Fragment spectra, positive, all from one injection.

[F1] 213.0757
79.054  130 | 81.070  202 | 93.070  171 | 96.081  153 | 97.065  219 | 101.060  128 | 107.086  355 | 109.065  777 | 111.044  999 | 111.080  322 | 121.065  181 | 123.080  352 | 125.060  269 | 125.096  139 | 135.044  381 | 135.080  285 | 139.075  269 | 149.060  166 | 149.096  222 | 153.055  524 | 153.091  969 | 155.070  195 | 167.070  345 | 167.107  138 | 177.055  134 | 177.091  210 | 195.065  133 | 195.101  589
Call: Best ion formula, uncertain: C10H13O5+. This spectrum alone may not be enough to confirm it. (p = 0.80). Retention 179 s.
Fragment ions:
- m/z 79.054 C6H7+
- m/z 81.070 C6H9+
- m/z 93.070 C7H9+
- m/z 97.065 C6H9O+
- m/z 101.060 C5H9O2+
- m/z 107.086 C8H11+
- m/z 109.065 C7H9O+
- m/z 111.044 C6H7O2+
- m/z 111.080 C7H11O+
- m/z 121.065 C8H9O+ (C2H4O4 lost)
- m/z 125.060 C7H9O2+ (C3H4O3 lost)
- m/z 125.096 C8H13O+ (C2O4 lost)
- m/z 135.044 C8H7O2+ (C2H6O3 lost)
- m/z 135.080 C9H11O+ (CH2O4 lost)
- m/z 139.075 C8H11O2+ (C2H2O3 lost)
- m/z 149.060 C9H9O2+ (CH2O2 + H2O lost)
- m/z 153.055 C8H9O3+ (C2H4O2 lost)
- m/z 155.070 C8H11O3+ (C2H2O2 lost)
- m/z 167.070 C9H11O3+ (CH2O2 lost)
- m/z 177.055 C10H9O3+ (2 H2O lost)
- m/z 195.065 C10H11O4+ (H2O lost)

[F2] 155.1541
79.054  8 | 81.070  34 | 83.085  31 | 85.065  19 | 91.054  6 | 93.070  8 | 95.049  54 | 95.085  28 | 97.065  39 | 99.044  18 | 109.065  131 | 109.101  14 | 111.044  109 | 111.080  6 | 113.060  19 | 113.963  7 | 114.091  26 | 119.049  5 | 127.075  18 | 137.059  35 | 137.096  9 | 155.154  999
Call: By mass alone: 109.101 C8H13+, 95.085 C7H11+, 83.085 C6H11+, 81.070 C6H9+. Retention 170 s.

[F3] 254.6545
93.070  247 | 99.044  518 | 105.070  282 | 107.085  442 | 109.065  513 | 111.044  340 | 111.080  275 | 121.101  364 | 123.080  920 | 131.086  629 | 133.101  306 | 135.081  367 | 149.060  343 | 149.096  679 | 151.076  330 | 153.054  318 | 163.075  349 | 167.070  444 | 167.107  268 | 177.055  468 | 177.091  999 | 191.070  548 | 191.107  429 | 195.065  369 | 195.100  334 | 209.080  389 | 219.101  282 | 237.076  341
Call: No annotation. Retention 203 s.

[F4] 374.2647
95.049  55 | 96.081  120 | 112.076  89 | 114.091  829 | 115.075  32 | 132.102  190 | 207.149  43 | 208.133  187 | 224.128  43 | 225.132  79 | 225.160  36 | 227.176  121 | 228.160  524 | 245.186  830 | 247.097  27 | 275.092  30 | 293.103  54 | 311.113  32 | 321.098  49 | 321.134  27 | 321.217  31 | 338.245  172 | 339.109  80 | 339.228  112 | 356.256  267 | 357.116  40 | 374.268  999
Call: Candidate ion formulas, none certain: C18H36N3O5+ 0.58. If right, neutral C18H35N3O5, [M+H]+. Under C18H36N3O5+: fragment formulas: 339.228 C18H31N2O4+, 245.186 C12H25N2O3+, 228.160 C12H22NO3+, 227.176 C12H23N2O2+, 225.160 C12H21N2O2+, 132.102 C6H14NO2+, 114.091 C6H12NO+, 112.076 C6H10NO+, 96.081 C6H10N+, 95.049 C6H7O+. Neutral losses: H2O + NH3 to 339.228. Retention 192 s.

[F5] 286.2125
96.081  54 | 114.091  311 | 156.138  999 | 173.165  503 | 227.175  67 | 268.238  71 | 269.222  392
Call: Likely formula C14H27N3O3 ([M+H]+, ion C14H28N3O3+). This scan alone may not settle the call. (p = 0.71). Retention 188 s.
Ranked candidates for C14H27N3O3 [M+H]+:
- CC(=O)NCCCCCCNC(=O)CCCCC(N)=O (in silico) (0.15)
- something else (0.85)
Fragment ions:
- m/z 96.081 C6H10N+
- m/z 114.091 C6H12NO+
- m/z 156.138 C9H18NO+
- m/z 173.165 C9H21N2O+
- m/z 227.175 C12H23N2O2+ (C2H5NO lost)

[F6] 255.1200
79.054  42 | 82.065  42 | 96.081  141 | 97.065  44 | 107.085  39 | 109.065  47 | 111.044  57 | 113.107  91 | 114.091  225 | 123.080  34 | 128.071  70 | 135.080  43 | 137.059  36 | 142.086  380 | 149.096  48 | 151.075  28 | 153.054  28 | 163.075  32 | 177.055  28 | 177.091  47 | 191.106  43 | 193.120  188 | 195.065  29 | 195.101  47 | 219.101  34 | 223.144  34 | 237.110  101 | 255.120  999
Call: Best ion formula, uncertain: C11H20NaO5+. This spectrum alone may not be enough to confirm it. Retention 199 s.

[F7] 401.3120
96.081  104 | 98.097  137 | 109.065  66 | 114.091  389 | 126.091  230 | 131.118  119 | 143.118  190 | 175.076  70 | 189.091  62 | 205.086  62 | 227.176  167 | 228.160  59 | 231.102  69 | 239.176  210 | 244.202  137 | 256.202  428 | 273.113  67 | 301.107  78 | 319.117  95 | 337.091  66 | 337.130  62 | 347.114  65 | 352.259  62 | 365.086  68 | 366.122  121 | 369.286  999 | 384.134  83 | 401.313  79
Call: Likely formula C20H40N4O4 ([M+H]+, ion C20H41N4O4+). (p = 0.82). Retention 194 s.
Fragment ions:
- m/z 96.081 C6H10N+
- m/z 98.097 C6H12N+
- m/z 109.065 C7H9O+
- m/z 114.091 C6H12NO+
- m/z 126.091 C7H12NO+
- m/z 131.118 C6H15N2O+
- m/z 143.118 C7H15N2O+
- m/z 175.076 C11H11O2+
- m/z 189.091 C12H13O2+
- m/z 205.086 C12H13O3+
- m/z 227.176 C12H23N2O2+
- m/z 228.160 C12H22NO3+
- m/z 239.176 C13H23N2O2+
- m/z 244.202 C12H26N3O2+
- m/z 256.202 C13H26N3O2+
- m/z 352.259 C19H34N3O3+ (CH7NO lost)
- m/z 369.286 C19H37N4O3+ (CH4O lost)
- m/z 401.313 C20H41N4O4+ precursor

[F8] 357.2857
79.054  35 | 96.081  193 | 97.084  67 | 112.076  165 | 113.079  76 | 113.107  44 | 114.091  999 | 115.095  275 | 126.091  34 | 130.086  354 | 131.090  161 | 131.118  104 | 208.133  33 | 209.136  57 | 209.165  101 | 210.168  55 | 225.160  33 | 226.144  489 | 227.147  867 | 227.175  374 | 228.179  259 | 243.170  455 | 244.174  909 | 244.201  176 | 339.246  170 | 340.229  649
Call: Likely formula C18H36N4O3 ([M+H]+, ion C18H37N4O3+). This scan alone may not settle the call. (p = 0.90). Retention 170 s.
Ranked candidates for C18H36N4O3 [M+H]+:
- NCCCCCC(=O)NCCCCCC(=O)NCCCCCC(N)=O (in silico) (0.13)
- something else (0.87)
Fragment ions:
- m/z 96.081 C6H10N+
- m/z 112.076 C6H10NO+
- m/z 113.107 C6H13N2+
- m/z 114.091 C6H12NO+
- m/z 130.086 C6H12NO2+
- m/z 131.118 C6H15N2O+
- m/z 209.165 C12H21N2O+
- m/z 226.144 C12H20NO3+
- m/z 227.175 C12H23N2O2+
- m/z 243.170 C12H23N2O3+
- m/z 244.201 C12H26N3O2+

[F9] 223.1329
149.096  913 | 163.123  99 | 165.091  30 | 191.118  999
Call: Best ion formula, uncertain: C13H19O3+. This scan alone may not settle the call. Retention 184 s.

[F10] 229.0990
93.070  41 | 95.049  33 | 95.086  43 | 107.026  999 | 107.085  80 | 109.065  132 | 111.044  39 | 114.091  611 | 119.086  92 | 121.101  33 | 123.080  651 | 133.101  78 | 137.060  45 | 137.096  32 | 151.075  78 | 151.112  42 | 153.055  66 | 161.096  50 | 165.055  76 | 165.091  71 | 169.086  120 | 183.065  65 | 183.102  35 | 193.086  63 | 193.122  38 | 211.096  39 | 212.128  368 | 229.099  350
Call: By mass alone: 165.091 C10H13O2+, 151.075 C9H11O2+, 133.101 C10H13+, 119.086 C9H11+, 114.091 C6H12NO+, 109.065 C7H9O+, 107.085 C8H11+. Retention 174 s.

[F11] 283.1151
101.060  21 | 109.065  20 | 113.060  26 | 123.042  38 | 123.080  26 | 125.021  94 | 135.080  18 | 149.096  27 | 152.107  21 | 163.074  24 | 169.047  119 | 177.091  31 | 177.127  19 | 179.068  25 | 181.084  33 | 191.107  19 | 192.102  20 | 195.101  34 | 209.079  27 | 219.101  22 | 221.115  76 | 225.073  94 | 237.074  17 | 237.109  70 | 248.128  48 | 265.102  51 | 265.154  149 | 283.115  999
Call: Best ion formula, uncertain: C12H20NaO6+. (p = 0.54). Retention 187 s.
Fragment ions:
- m/z 101.060 C5H9O2+
- m/z 109.065 C7H9O+
- m/z 113.060 C6H9O2+
- m/z 123.042 C5H8NaO2+
- m/z 125.021 C4H6NaO3+
- m/z 135.080 C9H11O+
- m/z 149.096 C10H13O+
- m/z 163.074 C10H11O2+
- m/z 169.047 C6H10NaO4+
- m/z 177.091 C11H13O2+
- m/z 179.068 C8H12NaO3+
- m/z 181.084 C8H14NaO3+
- m/z 191.107 C12H15O2+ (H5NaO4 lost)
- m/z 195.101 C11H15O3+ (CH5NaO3 lost)
- m/z 209.079 C9H14NaO4+ (C3H6O2 lost)
- m/z 221.115 C11H18NaO3+ (CH2O3 lost)
- m/z 225.073 C9H14NaO5+ (C3H6O lost)
- m/z 237.074 C10H14NaO5+ (C2H6O lost)
- m/z 283.115 C12H20NaO6+ precursor

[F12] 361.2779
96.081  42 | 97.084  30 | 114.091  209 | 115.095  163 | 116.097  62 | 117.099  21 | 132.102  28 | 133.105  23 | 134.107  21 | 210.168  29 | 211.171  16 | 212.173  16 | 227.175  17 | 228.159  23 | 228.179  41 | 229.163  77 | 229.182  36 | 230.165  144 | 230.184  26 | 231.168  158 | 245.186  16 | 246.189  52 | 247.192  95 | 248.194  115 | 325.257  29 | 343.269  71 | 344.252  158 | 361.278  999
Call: Neutral losses: NH3 to 344.252, 2 H2O to 325.257. By mass alone: 132.102 C6H14NO2+, 114.091 C6H12NO+, 96.081 C6H10N+. Retention 202 s.

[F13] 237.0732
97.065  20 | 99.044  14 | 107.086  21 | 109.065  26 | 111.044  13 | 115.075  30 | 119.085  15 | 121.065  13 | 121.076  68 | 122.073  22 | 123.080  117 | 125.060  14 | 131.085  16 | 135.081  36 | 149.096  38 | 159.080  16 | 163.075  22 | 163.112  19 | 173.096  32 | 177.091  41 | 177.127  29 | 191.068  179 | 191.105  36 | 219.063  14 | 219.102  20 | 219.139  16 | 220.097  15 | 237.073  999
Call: Likely formula C10H14O5 ([M+Na]+, ion C10H14NaO5+). (p = 0.88). Retention 191 s.
Fragment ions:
- m/z 97.065 C6H9O+
- m/z 99.044 C5H7O2+
- m/z 107.086 C8H11+
- m/z 109.065 C7H9O+
- m/z 111.044 C6H7O2+
- m/z 115.075 C6H11O2+
- m/z 119.085 C9H11+
- m/z 121.065 C8H9O+
- m/z 122.073 C8H10O+•
- m/z 125.060 C7H9O2+
- m/z 135.081 C9H11O+
- m/z 163.075 C10H11O2+ (H3NaO3 lost)
- m/z 191.068 C9H12NaO3+ (CH2O2 lost)
- m/z 219.063 C10H12NaO4+ (H2O lost)
- m/z 237.073 C10H14NaO5+ precursor

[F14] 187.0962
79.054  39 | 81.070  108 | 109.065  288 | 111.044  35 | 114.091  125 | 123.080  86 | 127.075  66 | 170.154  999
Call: Best ion formula, uncertain: C9H15O4+. Much of the strong signal is not assigned to this ion. Retention 169 s.

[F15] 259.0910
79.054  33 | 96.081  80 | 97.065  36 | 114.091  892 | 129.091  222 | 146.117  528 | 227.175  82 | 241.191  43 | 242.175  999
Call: By mass alone: 129.091 C7H13O2+, 114.091 C6H12NO+, 96.081 C6H10N+. Retention 203 s.

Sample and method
Source given for the study: environmental samples
Instrument: Q Exactive
Extract: solid phase extraction (PPL), methanol
Material: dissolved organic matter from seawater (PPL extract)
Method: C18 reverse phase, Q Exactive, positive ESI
Title: Lab ETNP 2017 and 2018
Tags: DOM, marine metabolomes
